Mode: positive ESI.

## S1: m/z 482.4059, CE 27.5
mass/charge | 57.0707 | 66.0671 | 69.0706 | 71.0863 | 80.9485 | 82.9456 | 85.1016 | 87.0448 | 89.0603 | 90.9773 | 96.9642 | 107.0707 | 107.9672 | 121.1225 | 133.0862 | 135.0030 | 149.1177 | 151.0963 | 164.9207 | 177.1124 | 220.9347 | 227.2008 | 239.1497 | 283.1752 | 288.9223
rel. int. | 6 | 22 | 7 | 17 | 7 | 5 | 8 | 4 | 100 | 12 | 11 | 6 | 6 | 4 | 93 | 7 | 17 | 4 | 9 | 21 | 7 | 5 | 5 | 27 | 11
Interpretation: Likely formula C25H52O7 ([M+NH4]+, ion C25H56NO7+). Class: Organooxygen compounds. RT = 7.1 min.
Structure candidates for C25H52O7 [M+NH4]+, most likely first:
  CCCCCCCCCCCCCOCCOCCOCCOCCOCCOCCO, p=14%
  CCCCCCCCCCCC(C)OCCOCCOCCOCCOCCOCCO (in silico), p=8%
  none of these, p=78%

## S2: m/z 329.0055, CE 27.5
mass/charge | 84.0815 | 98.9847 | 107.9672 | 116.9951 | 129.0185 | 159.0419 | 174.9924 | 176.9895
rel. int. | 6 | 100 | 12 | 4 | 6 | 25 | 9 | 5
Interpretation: Ion formula probably C9H19Cl3O4P+. The selected precursor is its M+2 isotope peak. RT = 7.1 min

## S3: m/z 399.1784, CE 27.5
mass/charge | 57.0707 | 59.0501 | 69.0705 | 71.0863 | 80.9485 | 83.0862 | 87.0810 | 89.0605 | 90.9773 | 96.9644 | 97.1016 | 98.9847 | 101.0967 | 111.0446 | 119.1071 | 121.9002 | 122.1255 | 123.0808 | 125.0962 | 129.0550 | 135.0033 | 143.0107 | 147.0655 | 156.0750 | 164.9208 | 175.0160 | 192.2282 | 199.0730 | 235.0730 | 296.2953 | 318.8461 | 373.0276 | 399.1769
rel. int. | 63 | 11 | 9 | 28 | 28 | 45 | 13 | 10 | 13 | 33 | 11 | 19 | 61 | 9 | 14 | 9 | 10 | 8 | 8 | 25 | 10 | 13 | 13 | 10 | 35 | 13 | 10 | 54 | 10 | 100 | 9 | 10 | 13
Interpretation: Ion formula C18H32KO7+; adduct and structure open. Class: Carboxylic acids and derivatives. This ion alone may not settle the call. RT = 7.2 min

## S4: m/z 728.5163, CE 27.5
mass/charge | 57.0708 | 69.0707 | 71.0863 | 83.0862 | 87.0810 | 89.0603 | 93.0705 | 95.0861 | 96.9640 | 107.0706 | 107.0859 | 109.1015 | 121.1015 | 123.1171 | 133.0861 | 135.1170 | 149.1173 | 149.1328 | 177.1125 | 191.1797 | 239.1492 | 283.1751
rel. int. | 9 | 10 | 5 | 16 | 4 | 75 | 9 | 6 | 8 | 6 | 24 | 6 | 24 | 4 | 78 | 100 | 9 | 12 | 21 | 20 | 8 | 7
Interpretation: Ion formula probably C36H74NO13+. This spectrum alone may not be enough to confirm it. RT = 7.2 min.
Structure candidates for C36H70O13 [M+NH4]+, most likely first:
  CCCCCCCCCC(=O)OCCOCCOCCOCCOCCOCCOCCOCCOCCOCCOC(=O)CCCCC, p=12%
  CCCCC(CC)C(=O)OCCOCCOCCOCCOCCOCCOCCOCCOCCOCCOC(=O)C(CC)CCCC, p=8%
  CCCCCCCC(=O)OCCOCCOCCOCCOCCOCCOCCOCCOCCOCCOC(=O)C(CC)CCCC, p=4%
  none of these, p=76%

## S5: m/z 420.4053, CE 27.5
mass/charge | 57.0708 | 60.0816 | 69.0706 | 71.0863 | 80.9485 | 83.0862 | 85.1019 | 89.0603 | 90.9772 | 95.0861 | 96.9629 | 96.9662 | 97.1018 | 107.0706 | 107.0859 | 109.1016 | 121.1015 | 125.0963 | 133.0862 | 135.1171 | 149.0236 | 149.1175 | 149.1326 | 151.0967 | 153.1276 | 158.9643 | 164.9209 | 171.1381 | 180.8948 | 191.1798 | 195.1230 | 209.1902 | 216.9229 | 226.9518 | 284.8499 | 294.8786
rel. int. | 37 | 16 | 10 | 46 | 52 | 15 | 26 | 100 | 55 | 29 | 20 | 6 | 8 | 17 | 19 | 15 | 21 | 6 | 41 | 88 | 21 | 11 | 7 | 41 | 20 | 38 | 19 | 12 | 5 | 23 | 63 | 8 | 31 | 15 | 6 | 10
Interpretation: [M+NH4]+ of C24H50O4; a weak lead is 2-[2-(2-octadecoxyethoxy)ethoxy]ethanol, CCCCCCCCCCCCCCCCCCOCCOCCOCCO or something close to it. The spectrum may be mixed. RT = 7.2 min.
Structure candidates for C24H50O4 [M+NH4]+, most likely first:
  2-[2-(2-octadecoxyethoxy)ethoxy]ethanol, CCCCCCCCCCCCCCCCCCOCCOCCOCCO, p=54%
  none of these, p=46%

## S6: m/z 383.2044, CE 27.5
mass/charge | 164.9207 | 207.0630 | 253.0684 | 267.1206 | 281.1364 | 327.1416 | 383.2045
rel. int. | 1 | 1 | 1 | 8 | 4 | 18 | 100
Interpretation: Ion formula C18H32NaO7+; adduct and structure open. RT = 7.2 min

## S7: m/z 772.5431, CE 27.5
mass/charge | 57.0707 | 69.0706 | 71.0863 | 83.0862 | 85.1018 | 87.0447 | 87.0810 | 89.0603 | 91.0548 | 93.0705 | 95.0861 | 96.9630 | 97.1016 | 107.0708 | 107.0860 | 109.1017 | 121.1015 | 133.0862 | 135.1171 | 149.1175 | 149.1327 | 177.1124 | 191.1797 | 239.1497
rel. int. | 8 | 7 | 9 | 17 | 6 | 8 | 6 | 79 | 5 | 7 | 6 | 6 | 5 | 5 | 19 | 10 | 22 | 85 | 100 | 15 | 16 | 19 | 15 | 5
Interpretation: Ion formula probably C38H78NO14+. This spectrum alone may not be enough to confirm it. RT = 7.3 min

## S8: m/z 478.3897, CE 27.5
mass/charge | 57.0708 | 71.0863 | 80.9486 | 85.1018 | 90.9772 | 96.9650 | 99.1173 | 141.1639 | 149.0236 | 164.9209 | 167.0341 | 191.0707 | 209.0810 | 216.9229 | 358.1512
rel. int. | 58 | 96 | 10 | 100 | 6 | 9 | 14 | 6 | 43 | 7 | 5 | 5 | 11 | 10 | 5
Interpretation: Ion formula probably C29H52NO4+. RT = 7.3 min.
Structure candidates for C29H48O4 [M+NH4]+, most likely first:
  1-O-decyl 2-O-undecyl benzene-1,2-dicarboxylate, CCCCCCCCCCCOC(=O)c1ccccc1C(=O)OCCCCCCCCCC, p=12%
  2-O-octadecyl 1-O-propyl benzene-1,2-dicarboxylate, CCCCCCCCCCCCCCCCCCOC(=O)c1ccccc1C(=O)OCCC, p=3%
  none of these, p=85%

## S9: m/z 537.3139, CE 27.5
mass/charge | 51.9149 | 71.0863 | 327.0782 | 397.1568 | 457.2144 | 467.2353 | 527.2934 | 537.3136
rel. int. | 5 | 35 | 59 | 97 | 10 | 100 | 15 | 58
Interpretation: Likely formula C33H45O4P ([M+H]+, ion C33H46O4P+). Class: Organic phosphoric acids and derivatives. RT = 7.3 min.
Structure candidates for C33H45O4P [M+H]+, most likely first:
  tris[4-(2-methylbutan-2-yl)phenyl] phosphate, CCC(C)(C)c1ccc(OP(=O)(Oc2ccc(C(C)(C)CC)cc2)Oc2ccc(C(C)(C)CC)cc2)cc1, p=49%
  tris[2-(2-methylbutan-2-yl)phenyl] phosphate, CCC(C)(C)c1ccccc1OP(=O)(Oc1ccccc1C(C)(C)CC)Oc1ccccc1C(C)(C)CC, p=5%
  none of these, p=46%

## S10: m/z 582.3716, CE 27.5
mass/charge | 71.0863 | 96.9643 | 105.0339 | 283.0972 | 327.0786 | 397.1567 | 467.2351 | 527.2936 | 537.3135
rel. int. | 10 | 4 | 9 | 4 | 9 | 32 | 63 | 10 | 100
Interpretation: Low-mass fragments fit 71.0863 C5H11+. Tentative formulas, best first: C35H53NO4P+ 0.39. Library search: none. RT = 7.3 min

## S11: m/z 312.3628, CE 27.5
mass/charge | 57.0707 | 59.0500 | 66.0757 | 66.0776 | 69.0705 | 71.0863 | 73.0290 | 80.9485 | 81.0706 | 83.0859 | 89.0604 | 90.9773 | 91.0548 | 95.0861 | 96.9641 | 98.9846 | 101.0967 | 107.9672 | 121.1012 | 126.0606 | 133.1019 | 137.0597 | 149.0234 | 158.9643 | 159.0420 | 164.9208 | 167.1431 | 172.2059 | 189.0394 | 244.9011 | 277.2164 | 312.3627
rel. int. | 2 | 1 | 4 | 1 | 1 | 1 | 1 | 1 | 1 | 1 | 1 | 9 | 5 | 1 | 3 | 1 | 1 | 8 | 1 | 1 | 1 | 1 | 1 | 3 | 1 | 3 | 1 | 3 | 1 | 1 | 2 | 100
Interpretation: Low-mass fragments fit 95.0861 C7H11+, 91.0548 C7H7+, 81.0706 C6H9+, 71.0863 C5H11+, 57.0707 C4H9+. Commonly read as 91.0548 (benzyl or tropylium), though other structures fit. No formula scored well. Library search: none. The spectrum may be mixed. RT = 7.3 min

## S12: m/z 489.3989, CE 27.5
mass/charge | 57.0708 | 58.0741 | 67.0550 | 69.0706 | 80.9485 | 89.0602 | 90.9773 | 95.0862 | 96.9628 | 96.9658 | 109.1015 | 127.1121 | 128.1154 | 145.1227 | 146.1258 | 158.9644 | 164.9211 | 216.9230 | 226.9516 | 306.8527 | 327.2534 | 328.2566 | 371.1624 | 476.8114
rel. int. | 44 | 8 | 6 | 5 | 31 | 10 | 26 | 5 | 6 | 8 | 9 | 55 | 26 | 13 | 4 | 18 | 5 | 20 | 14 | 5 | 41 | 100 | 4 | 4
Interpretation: Ion formula C27H54NO6+; adduct and structure open. The selected precursor is its M+1 isotope peak. RT = 7.3 min

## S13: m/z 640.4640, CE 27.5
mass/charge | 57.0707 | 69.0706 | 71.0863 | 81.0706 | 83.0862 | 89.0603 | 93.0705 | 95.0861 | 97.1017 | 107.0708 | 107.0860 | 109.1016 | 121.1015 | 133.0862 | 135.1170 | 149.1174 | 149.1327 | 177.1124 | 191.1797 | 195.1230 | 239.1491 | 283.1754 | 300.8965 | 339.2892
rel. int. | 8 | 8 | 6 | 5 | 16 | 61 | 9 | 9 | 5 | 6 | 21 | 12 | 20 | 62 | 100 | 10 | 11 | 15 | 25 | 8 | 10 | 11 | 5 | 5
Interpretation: Ion formula probably C32H66NO11+. This spectrum alone may not be enough to confirm it. RT = 7.3 min

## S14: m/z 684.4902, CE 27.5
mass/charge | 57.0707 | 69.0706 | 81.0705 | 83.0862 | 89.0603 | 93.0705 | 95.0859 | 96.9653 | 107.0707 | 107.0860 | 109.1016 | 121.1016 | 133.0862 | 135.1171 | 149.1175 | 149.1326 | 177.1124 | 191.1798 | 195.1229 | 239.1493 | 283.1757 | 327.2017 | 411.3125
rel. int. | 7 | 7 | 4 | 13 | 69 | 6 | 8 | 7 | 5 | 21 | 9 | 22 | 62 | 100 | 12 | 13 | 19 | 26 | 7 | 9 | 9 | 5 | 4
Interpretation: Likely formula C34H66O12 ([M+NH4]+, ion C34H70NO12+). RT = 7.3 min.
Structure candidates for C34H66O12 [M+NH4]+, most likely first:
  CC(C)CC(C)(C#CC(C)(CC(C)C)OCCOCCOCCOCCOCCO)OCCOCCOCCOCCOCCO, p=35%
  none of these, p=65%

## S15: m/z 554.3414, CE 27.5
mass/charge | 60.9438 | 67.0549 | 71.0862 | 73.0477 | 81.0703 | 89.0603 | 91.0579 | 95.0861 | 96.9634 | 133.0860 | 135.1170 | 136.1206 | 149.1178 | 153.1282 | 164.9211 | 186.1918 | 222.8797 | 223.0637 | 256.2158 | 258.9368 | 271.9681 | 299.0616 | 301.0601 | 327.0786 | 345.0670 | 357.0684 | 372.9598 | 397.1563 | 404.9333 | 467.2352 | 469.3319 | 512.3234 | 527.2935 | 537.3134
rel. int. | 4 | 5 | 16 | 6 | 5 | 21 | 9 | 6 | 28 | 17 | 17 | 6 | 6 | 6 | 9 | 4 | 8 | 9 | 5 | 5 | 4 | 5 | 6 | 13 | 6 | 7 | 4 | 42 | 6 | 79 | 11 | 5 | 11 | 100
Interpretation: Ion formula probably C33H49NO4P+. This ion alone may not settle the call. RT = 7.3 min

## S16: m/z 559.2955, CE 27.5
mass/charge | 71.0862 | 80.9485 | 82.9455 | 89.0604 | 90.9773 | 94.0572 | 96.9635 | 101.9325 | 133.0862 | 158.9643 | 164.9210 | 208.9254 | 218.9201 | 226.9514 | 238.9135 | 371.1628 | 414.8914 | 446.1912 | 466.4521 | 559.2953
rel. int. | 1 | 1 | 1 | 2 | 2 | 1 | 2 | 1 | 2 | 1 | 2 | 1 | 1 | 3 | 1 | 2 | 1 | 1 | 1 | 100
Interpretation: Ion formula probably C33H45NaO4P+. This ion alone may not settle the call. RT = 7.3 min

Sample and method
Sample origin: Homo sapiens
Acquired on: Thermo Q Exactive Orbitrap
Preparation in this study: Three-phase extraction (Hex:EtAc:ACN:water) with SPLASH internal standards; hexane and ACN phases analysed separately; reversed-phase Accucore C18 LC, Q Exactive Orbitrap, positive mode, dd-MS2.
Material: adipose tissue
Extract: hexane phase (neutral lipids)
Clinical group: healthy
Sample: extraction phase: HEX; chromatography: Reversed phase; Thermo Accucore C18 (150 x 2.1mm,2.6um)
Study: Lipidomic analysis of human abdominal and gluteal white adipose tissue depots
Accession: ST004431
